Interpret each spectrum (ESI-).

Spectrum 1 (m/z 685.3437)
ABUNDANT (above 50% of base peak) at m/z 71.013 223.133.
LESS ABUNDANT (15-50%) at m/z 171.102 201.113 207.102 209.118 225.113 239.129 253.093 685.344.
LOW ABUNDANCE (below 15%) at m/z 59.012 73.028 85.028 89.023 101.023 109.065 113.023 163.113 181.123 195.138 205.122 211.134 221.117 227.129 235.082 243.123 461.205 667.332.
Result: Tentative composition C34H53O14-. Collision energy 27.5.
Peaks:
- 685.344 C34H53O14- precursor
- 667.332 C34H51O13- loss of H2O
- 253.093 C9H17O8-
- 243.123 C12H19O5-
- 239.129 C13H19O4-
- 235.082 C9H15O7-
- 227.129 C12H19O4-
- 225.113 C12H17O4-
- 223.133 C13H19O3-
- 211.134 C12H19O3-
- 209.118 C12H17O3-
- 207.102 C12H15O3-
- 201.113 C10H17O4-
- 181.123 C11H17O2-
- 171.102 C9H15O3-
- 163.113 C11H15O-

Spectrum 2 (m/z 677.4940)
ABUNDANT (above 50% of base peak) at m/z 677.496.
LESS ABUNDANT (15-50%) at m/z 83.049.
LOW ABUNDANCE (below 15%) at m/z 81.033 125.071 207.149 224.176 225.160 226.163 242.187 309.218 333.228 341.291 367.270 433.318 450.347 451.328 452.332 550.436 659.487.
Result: Tentative composition C36H65N6O6-. Collision energy 27.5.
Peaks:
- 677.496 C36H65N6O6- precursor
- 659.487 C36H63N6O5- loss of H2O
- 451.328 C24H43N4O4-
- 433.318 C24H41N4O3-
- 341.291 C18H37N4O2-
- 333.228 C17H33O6-
- 309.218 C17H29N2O3-
- 242.187 C12H24N3O2-
- 225.160 C12H21N2O2-
- 224.176 C12H22N3O-
- 81.033 C3H3N3-•

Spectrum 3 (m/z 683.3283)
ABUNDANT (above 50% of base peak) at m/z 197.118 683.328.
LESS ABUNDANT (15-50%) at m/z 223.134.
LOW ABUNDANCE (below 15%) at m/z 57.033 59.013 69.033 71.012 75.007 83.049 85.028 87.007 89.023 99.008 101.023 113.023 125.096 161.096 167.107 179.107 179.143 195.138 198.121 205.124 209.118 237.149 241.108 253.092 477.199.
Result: Tentative composition C34H51O14-. Collision energy 27.5.
Peaks:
- 683.328 C34H51O14- precursor
- 253.092 C9H17O8-
- 241.108 C12H17O5-
- 237.149 C14H21O3-
- 223.134 C13H19O3-
- 209.118 C12H17O3-
- 205.124 C13H17O2-
- 197.118 C11H17O3-
- 195.138 C12H19O2-
- 179.107 C11H15O2-
- 161.096 C11H13O-

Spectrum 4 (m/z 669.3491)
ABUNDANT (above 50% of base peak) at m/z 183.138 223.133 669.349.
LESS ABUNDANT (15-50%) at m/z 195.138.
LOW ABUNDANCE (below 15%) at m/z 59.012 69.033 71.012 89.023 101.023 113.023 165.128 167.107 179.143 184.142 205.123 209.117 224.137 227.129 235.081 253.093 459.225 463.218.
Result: A weak lead: MGDG 25:5;O3, C34H54O13, [M-H]-. Collision energy 27.5.
Peaks:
- 669.349 C34H53O13- precursor
- 463.218 C21H35O11-
- 459.225 C22H35O10-
- 253.093 C9H17O8-
- 227.129 C12H19O4-
- 223.133 C13H19O3-
- 209.117 C12H17O3-
- 205.123 C13H17O2-
- 195.138 C12H19O2-
- 183.138 C11H19O2-
- 179.143 C12H19O-
- 167.107 C10H15O2-
- 165.128 C11H17O-

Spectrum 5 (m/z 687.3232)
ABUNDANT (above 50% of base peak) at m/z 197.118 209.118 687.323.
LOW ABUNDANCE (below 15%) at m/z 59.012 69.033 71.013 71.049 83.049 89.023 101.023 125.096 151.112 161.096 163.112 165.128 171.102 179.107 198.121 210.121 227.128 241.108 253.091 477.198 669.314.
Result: Not annotated. Collision energy 27.5.

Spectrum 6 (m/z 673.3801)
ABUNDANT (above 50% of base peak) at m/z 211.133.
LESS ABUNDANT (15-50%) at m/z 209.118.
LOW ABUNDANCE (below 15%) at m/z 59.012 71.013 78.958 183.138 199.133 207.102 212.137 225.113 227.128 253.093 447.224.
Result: Tentative composition C34H57O13-. Collision energy 27.5.
Peaks:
- 447.224 C21H35O10-
- 253.093 C9H17O8-
- 227.128 C12H19O4-
- 211.133 C12H19O3-
- 209.118 C12H17O3-
- 207.102 C12H15O3-
- 183.138 C11H19O2-

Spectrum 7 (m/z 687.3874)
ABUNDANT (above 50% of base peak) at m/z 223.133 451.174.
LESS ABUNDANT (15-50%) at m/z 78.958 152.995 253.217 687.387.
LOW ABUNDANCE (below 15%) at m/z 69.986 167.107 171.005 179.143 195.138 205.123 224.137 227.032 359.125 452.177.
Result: C35H60O11P-; most likely C35H61O11P as [M-H]-. No structure assigned. Likely class: Glycerophospholipids. Collision energy 27.5.
Peaks:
- 687.387 C35H60O11P- precursor
- 451.174 C19H32O10P-
- 253.217 C16H29O2-
- 223.133 C13H19O3-
- 205.123 C13H17O2-
- 195.138 C12H19O2-
- 179.143 C12H19O-
- 167.107 C10H15O2-
- 152.995 C3H6O5P-

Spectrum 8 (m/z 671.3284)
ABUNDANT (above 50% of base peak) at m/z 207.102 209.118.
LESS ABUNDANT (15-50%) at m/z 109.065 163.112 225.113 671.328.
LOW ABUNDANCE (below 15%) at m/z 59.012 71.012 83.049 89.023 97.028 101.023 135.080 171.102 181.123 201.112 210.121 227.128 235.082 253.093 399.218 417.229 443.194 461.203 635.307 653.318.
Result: C33H51O14-; most likely C33H52O14 as [M-H]-. No structure assigned. Collision energy 27.5.
Peaks:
- 671.328 C33H51O14- precursor
- 653.318 C33H49O13- loss of H2O
- 635.307 C33H47O12- loss of 2 H2O
- 461.203 C21H33O11-
- 417.229 C24H33O6-
- 399.218 C24H31O5-
- 253.093 C9H17O8-
- 227.128 C12H19O4-
- 225.113 C12H17O4-
- 209.118 C12H17O3-
- 207.102 C12H15O3-
- 181.123 C11H17O2-
- 163.112 C11H15O-

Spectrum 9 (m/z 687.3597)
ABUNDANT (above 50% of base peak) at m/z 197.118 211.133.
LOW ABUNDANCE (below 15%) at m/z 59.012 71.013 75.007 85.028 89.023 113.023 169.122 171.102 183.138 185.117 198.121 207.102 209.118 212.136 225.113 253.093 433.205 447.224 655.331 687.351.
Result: C34H55O14-; most likely C34H56O14 as [M-H]-. No structure assigned. Collision energy 27.5.
Peaks:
- 447.224 C21H35O10-
- 253.093 C9H17O8-
- 211.133 C12H19O3-
- 209.118 C12H17O3-
- 197.118 C11H17O3-
- 183.138 C11H19O2-
- 171.102 C9H15O3-

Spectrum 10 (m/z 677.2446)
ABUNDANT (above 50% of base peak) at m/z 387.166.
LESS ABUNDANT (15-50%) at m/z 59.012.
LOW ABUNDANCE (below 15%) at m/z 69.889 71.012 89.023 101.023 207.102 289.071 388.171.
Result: Ranked ion formulas (unconfirmed): C27H42N4O14P-, score 0.10. Collision energy 27.5.

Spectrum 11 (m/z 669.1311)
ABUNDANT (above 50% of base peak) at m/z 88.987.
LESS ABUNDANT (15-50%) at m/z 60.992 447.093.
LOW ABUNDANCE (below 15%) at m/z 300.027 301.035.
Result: Tentative composition C28H29O19-. Collision energy 27.5.

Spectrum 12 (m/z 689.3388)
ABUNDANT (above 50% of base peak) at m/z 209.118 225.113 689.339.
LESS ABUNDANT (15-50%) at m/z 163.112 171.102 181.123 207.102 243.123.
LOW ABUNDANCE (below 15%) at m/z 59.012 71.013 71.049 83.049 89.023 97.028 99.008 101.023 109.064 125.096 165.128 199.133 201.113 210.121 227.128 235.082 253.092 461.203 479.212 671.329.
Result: Tentative composition C33H53O15-. Collision energy 27.5.
Peaks:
- 689.339 C33H53O15- precursor
- 671.329 C33H51O14- loss of H2O
- 461.203 C21H33O11-
- 253.092 C9H17O8-
- 243.123 C12H19O5-
- 227.128 C12H19O4-
- 225.113 C12H17O4-
- 209.118 C12H17O3-
- 207.102 C12H15O3-
- 201.113 C10H17O4-
- 181.123 C11H17O2-
- 171.102 C9H15O3-
- 163.112 C11H15O-

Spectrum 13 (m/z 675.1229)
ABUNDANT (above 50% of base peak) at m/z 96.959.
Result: Likely inorganic or metal-containing ion. Collision energy 27.5.

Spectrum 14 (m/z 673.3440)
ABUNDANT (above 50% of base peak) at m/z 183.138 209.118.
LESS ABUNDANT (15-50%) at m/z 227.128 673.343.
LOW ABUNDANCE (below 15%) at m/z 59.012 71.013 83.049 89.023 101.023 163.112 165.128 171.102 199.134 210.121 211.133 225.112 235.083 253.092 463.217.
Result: Likely the lipid MGDG 24:4;O4 (C33H54O14, [M-H]-). Collision energy 27.5.
Peaks:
- 673.343 C33H53O14- precursor
- 253.092 C9H17O8-
- 227.128 C12H19O4-
- 211.133 C12H19O3-
- 209.118 C12H17O3-
- 199.134 C11H19O3-
- 183.138 C11H19O2-
- 171.102 C9H15O3-
- 165.128 C11H17O-
- 163.112 C11H15O-

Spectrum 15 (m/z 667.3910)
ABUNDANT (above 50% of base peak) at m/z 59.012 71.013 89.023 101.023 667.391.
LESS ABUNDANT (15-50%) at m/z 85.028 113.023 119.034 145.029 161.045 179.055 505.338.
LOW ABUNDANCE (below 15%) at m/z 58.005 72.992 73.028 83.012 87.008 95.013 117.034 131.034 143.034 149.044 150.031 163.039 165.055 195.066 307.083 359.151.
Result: Losses from the precursor: C6H10O5 to 505.338. Small ions: 150.031 C6H4N3O2-. Collision energy 27.5.

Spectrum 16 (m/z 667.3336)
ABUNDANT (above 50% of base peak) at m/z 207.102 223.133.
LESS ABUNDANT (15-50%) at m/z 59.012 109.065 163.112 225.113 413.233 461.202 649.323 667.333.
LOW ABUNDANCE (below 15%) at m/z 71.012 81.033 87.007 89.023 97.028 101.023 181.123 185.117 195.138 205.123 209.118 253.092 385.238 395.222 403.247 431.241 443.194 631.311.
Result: C34H51O13-; most likely C34H52O13 as [M-H]-. No structure assigned. Collision energy 27.5.
Peaks:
- 667.333 C34H51O13- precursor
- 649.323 C34H49O12- loss of H2O
- 631.311 C34H47O11- loss of 2 H2O
- 461.202 C21H33O11-
- 413.233 C25H33O5-
- 395.222 C25H31O4-
- 385.238 C24H33O4-
- 253.092 C9H17O8-
- 225.113 C12H17O4-
- 223.133 C13H19O3-
- 209.118 C12H17O3-
- 207.102 C12H15O3-
- 205.123 C13H17O2-
- 195.138 C12H19O2-
- 185.117 C10H17O3-
- 181.123 C11H17O2-
- 163.112 C11H15O-

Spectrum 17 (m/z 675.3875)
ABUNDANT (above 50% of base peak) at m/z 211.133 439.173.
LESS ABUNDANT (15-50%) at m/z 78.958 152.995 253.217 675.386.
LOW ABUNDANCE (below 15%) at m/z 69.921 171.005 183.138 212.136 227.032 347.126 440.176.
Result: Tentative composition C34H60O11P-. Collision energy 27.5.
Peaks:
- 675.386 C34H60O11P- precursor
- 439.173 C18H32O10P-
- 253.217 C16H29O2-
- 227.032 C6H12O7P-
- 211.133 C12H19O3-
- 183.138 C11H19O2-

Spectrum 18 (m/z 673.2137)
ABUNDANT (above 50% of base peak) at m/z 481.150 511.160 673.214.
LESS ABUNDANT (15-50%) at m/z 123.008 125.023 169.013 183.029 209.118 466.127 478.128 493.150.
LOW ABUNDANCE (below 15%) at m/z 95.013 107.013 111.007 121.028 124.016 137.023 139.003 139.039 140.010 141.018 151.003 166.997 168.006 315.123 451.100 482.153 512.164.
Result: Losses from the precursor: C6H10O5 to 511.160, C6H12O6 to 493.150. Collision energy 27.5.

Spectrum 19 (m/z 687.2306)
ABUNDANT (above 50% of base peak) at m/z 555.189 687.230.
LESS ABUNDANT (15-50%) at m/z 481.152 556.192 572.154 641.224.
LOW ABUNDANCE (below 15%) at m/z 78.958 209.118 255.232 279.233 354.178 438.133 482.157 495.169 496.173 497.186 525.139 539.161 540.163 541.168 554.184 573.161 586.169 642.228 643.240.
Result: Losses from the precursor: CH2O2 to 641.224, C5H8O4 to 555.189. Collision energy 27.5.

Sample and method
Species named by the depositors: Cheniella glauca
MS platform: Q Exactive
Study: Reference metabolome of Cheniella glauca, several tissues, redundant spectra removed
